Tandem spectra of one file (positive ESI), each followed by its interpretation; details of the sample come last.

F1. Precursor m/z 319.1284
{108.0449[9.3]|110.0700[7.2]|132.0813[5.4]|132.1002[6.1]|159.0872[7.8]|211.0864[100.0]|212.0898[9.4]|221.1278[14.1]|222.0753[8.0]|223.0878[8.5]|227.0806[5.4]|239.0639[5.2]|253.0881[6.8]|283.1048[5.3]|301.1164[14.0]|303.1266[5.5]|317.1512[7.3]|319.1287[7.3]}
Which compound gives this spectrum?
Best ion formula, uncertain: C16H19N2O5+. Observed at 45 s.
Assigned peaks: 319.1287 precursor; 223.0878 C14H11N2O+; 221.1278 C12H17N2O2+; 211.0864 C13H11N2O+; 132.0813 C9H10N+; 108.0449 C6H6NO+

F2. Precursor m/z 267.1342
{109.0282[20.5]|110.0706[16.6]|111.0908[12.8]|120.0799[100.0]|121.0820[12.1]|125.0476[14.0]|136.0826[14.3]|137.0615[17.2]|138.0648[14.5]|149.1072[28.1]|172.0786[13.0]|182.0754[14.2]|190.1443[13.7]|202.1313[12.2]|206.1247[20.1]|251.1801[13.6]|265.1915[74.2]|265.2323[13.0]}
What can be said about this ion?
Low-mass fragments fit 149.1072 C9H13N2+. Observed at 58 s.

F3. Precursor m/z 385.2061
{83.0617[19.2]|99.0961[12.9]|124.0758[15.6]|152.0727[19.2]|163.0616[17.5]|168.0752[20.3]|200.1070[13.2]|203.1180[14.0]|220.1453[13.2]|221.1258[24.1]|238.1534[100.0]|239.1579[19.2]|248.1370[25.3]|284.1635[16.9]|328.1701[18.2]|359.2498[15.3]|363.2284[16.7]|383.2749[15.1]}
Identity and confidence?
Low-mass fragments fit 124.0758 C7H10NO+. Observed at 75 s.

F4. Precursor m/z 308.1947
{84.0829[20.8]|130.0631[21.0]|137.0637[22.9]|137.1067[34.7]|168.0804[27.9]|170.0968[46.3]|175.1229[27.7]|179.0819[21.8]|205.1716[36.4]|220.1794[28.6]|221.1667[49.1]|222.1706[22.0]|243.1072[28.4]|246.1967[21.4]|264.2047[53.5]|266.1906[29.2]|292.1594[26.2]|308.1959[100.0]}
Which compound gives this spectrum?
Losses from the precursor: CO2 to 264.2047. Observed at 137 s.

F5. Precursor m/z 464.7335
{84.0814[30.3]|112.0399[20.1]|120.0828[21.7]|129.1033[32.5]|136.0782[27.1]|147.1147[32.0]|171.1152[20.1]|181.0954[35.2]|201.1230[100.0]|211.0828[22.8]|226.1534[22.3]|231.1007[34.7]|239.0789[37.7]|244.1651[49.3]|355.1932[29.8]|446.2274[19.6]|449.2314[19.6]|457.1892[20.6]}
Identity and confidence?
Low-mass fragments fit 112.0399 C5H6NO2+, 84.0814 C5H10N+. Possible markers: 84.0814 (lysine or pipecolate immonium). Observed at 152 s.

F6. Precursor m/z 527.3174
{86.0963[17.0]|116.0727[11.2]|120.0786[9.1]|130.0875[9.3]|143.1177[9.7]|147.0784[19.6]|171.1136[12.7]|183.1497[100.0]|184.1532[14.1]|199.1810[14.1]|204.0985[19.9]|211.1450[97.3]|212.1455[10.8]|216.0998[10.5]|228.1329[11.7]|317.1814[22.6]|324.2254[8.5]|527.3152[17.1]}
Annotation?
[M+H]+ of C24H42N6O7; a weak lead is CC(C)CC(NC(=O)CNC(=O)C(CC(C)C)NC(=O)C1CCCN1)C(=O)NCC(=O)NC(C)C(=O)O or something close to it. Class: Polypeptides. Observed at 174 s.
Assigned peaks: 527.3152 precursor; 324.2254 C12H30N5O5+; 317.1814 C13H25N4O5+; 228.1329 C8H16N6O2+•; 211.1450 C11H19N2O2+; 204.0985 C7H14N3O4+; 199.1810 C11H23N2O+; 183.1497 C10H19N2O+; 171.1136 C8H15N2O2+; 147.0784 C8H9N3+•; 143.1177 C7H15N2O+; 86.0963 C5H12N+

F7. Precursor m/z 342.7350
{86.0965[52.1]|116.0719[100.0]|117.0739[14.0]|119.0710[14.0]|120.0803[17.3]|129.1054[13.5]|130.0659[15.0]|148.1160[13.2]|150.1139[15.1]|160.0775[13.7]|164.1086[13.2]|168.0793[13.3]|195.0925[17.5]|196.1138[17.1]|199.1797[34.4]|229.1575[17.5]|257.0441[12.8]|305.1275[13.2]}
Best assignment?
Low-mass fragments fit 130.0659 C9H8N+, 120.0803 C8H10N+, 119.0710 C5H11O3+, 86.0965 C5H12N+. Possible markers: 130.0659 (indole methylene), 120.0803 (phenylalanine immonium), 86.0965 (leucine or isoleucine immonium). Observed at 176 s.

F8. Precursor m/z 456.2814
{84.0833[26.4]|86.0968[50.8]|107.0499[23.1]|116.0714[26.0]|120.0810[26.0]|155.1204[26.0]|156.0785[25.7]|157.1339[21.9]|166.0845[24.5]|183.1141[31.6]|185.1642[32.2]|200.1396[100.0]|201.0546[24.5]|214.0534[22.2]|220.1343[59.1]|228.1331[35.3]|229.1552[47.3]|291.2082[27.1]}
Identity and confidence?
Low-mass fragments fit 157.1339 C8H17N2O+, 120.0810 C8H10N+, 116.0714 C5H10NO2+, 107.0499 C7H7O+, 86.0968 C5H12N+. Possible markers: 120.0810 (phenylalanine immonium), 86.0968 (leucine or isoleucine immonium). Observed at 195 s.

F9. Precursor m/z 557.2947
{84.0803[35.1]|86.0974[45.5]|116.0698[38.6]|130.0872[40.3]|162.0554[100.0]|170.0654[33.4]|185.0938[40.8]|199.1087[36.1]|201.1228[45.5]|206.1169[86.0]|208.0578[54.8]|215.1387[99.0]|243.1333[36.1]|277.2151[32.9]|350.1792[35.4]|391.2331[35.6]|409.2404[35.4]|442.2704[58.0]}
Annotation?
Low-mass fragments fit 130.0872 C6H12NO2+, 84.0803 C5H10N+. Possible markers: 84.0803 (lysine or pipecolate immonium). Observed at 197 s.

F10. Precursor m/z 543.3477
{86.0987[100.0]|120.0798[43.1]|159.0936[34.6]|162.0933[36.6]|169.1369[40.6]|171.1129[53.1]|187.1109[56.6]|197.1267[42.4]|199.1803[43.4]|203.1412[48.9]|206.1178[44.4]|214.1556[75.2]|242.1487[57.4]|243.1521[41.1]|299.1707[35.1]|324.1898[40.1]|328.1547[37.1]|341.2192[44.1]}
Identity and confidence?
Likely formula C25H46N6O7 ([M+H]+, ion C25H47N6O7+). A better scan would help confirm this. Observed at 197 s.
Assigned peaks: 341.2192 C16H29N4O4+; 299.1707 C13H23N4O4+; 242.1487 C9H18N6O2+•; 214.1556 C10H20N3O2+; 206.1178 C12H16NO2+; 203.1412 C12H17N3+•; 199.1803 C11H23N2O+; 197.1267 C8H15N5O+•; 187.1109 C11H13N3+•; 171.1129 C8H15N2O2+

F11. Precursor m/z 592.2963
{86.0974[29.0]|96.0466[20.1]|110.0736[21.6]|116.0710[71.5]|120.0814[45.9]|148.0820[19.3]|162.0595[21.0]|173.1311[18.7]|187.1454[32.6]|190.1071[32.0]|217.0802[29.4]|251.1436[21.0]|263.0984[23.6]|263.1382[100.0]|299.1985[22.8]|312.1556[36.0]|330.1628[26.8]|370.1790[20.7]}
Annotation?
Low-mass fragments fit 120.0814 C8H10N+, 116.0710 C5H10NO2+, 86.0974 C5H12N+. Possible markers: 120.0814 (phenylalanine immonium), 86.0974 (leucine or isoleucine immonium). Observed at 215 s.

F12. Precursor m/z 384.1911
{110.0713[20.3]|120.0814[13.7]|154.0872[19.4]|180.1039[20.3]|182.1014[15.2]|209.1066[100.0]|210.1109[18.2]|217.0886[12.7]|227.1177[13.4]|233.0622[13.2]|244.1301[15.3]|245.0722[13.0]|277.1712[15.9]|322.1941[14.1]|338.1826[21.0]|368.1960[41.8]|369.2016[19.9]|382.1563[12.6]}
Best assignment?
Best ion formula, uncertain: C21H26N3O4+. Observed at 221 s.

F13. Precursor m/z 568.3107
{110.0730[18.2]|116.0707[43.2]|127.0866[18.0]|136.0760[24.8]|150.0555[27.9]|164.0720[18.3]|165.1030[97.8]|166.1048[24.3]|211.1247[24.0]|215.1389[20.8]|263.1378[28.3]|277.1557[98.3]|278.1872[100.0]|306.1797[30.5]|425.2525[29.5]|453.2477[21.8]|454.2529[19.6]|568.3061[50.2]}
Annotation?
Low-mass fragments fit 165.1030 C9H13N2O+, 136.0760 C8H10NO+, 116.0707 C5H10NO2+. Possible markers: 136.0760 (tyrosine immonium). Observed at 225 s.

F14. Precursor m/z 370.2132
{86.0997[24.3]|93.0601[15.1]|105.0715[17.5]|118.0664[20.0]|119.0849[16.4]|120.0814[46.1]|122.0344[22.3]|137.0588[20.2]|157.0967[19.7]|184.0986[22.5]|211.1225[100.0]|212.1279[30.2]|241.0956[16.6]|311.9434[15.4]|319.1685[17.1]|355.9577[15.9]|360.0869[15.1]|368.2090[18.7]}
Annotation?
Low-mass fragments fit 122.0344 C5H4N3O+, 120.0814 C8H10N+. Possible markers: 120.0814 (phenylalanine immonium). Candidate ion formulas, none certain: C21H28N3O3+, score 0.12. Observed at 228 s.

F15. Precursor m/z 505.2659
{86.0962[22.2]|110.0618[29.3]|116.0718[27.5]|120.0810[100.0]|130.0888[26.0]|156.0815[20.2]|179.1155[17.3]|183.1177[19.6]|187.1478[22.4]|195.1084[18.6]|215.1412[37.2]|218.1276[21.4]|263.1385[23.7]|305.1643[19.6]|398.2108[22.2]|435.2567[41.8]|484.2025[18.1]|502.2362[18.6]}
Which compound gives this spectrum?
Best ion formula, uncertain: C25H37N4O7+. Observed at 238 s.
Assigned peaks: 263.1385 C14H19N2O3+; 215.1412 C13H17N3+•; 195.1084 C5H15N4O4+; 187.1478 C14H19+; 183.1177 C14H15+; 156.0815 C11H10N+; 120.0810 C8H10N+; 116.0718 C5H10NO2+; 86.0962 C5H12N+

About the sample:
Species: Mus musculus
Mass spectrometer: maXis
Study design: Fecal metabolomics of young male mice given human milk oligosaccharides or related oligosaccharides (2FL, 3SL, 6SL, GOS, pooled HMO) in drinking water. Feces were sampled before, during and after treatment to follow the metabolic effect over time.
Sample: treatment: 2FL in drinking water; material: feces; time: day of treatment: d3; method: C18 reverse phase, positive ESI LC-MS/MS; treatment stage: Treatment
Keywords: Metabolomics
